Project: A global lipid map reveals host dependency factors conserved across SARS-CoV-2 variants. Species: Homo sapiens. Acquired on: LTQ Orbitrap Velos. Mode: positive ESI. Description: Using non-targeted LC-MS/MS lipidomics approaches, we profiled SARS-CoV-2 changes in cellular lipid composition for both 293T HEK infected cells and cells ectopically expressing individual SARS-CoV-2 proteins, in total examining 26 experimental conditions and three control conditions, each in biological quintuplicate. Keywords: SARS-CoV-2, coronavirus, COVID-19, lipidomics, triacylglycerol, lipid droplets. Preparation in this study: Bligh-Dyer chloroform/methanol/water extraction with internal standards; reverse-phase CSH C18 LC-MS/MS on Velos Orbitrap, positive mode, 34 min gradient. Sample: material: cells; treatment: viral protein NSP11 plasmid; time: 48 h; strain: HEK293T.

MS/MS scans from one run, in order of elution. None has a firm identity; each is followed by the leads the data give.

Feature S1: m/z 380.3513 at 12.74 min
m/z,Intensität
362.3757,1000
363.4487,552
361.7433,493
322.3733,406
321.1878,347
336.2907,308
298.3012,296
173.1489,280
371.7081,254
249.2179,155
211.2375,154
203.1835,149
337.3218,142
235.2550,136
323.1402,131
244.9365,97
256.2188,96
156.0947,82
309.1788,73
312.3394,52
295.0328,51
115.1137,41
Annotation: Ion formula probably C22H47NNaO2+. This ion alone may not settle the call. Some main peaks are unassigned, so the spectrum may be mixed.

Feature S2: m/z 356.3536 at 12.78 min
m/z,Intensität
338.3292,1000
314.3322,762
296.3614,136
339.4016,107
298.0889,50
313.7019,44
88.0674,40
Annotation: Ion formula probably C22H46NO2+. Some main peaks are unassigned, so the spectrum may be mixed.

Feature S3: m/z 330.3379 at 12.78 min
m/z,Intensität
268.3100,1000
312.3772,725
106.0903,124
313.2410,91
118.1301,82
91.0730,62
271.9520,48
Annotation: Ion formula probably C20H44NO2+.

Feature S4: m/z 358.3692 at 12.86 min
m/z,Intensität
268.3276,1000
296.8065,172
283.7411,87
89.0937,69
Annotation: Ion formula probably C22H48NO2+. Some main peaks are unassigned, so the spectrum may be mixed.

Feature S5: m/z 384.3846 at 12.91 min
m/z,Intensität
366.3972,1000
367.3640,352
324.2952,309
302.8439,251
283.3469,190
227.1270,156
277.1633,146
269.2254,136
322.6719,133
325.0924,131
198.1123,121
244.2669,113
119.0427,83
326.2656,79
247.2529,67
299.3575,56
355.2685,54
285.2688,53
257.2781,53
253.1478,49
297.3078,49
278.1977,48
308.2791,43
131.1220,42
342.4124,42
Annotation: Ion formula probably C24H50NO2+. Some main peaks are unassigned, so the spectrum may be mixed.

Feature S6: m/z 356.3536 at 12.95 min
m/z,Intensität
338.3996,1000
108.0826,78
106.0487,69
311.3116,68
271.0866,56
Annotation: Composition C22H46NO2+; not identified further. A better scan would help confirm this. Some main peaks are unassigned, so the spectrum may be mixed.

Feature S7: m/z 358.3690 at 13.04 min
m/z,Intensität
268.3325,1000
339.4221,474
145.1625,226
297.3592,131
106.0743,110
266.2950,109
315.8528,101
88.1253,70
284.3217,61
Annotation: Composition C22H48NO2+; not identified further.

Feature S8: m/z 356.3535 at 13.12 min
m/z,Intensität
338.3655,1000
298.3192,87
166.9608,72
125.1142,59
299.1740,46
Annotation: Composition C22H46NO2+; not identified further. Some main peaks are unassigned, so the spectrum may be mixed.

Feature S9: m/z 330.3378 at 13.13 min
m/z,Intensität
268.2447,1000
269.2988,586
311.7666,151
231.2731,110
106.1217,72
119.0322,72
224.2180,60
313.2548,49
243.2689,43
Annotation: Ion formula probably C20H44NO2+. Some main peaks are unassigned, so the spectrum may be mixed.

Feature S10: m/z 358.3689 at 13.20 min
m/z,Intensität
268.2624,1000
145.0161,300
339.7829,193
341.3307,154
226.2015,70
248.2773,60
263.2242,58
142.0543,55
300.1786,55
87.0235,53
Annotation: Ion formula probably C22H48NO2+. Some main peaks are unassigned, so the spectrum may be mixed.

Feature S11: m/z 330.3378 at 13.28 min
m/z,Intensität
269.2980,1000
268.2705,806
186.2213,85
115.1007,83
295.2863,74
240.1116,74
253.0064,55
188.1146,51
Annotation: Composition C20H44NO2+; not identified further. Some main peaks are unassigned, so the spectrum may be mixed.

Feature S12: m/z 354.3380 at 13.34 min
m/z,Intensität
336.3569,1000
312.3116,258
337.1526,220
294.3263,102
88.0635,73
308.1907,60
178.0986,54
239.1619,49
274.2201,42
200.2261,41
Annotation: Ion formula probably C22H44NO2+. Some main peaks are unassigned, so the spectrum may be mixed.

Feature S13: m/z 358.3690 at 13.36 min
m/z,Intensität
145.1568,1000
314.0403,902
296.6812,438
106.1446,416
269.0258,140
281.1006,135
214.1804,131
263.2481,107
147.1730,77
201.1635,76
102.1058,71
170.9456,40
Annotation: Ion formula probably C22H48NO2+. Some main peaks are unassigned, so the spectrum may be mixed.

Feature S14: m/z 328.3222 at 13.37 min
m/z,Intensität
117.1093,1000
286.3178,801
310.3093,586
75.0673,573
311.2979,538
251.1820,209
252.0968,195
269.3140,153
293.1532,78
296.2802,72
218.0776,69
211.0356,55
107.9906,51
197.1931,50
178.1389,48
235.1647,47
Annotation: Composition C20H42NO2+; not identified further. Some main peaks are unassigned, so the spectrum may be mixed.

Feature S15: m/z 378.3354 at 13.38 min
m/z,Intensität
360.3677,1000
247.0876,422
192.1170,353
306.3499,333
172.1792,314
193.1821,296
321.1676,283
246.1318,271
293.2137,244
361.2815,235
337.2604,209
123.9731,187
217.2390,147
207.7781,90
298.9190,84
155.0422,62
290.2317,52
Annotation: Composition C22H45NNaO2+; not identified further. This ion alone may not settle the call. Some main peaks are unassigned, so the spectrum may be mixed.

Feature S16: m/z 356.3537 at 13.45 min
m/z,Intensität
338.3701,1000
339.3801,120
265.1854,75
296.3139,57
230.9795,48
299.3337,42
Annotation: Ion formula probably C22H46NO2+. Some main peaks are unassigned, so the spectrum may be mixed.

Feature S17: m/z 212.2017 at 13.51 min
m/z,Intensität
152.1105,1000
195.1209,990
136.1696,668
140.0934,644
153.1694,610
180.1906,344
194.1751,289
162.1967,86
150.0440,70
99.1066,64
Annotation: Ion formula probably C13H26NO+. A better scan would help confirm this. Some main peaks are unassigned, so the spectrum may be mixed.

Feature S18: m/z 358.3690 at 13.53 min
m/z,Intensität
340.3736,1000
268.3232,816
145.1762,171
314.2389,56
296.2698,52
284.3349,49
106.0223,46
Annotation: Ion formula probably C22H48NO2+. Some main peaks are unassigned, so the spectrum may be mixed.

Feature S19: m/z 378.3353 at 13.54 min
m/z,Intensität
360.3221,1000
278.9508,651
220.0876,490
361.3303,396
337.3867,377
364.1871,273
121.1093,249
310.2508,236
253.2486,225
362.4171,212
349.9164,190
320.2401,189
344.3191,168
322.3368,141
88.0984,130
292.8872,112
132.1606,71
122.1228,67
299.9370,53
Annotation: Composition C22H45NNaO2+; not identified further. This ion alone may not settle the call. Some main peaks are unassigned, so the spectrum may be mixed.
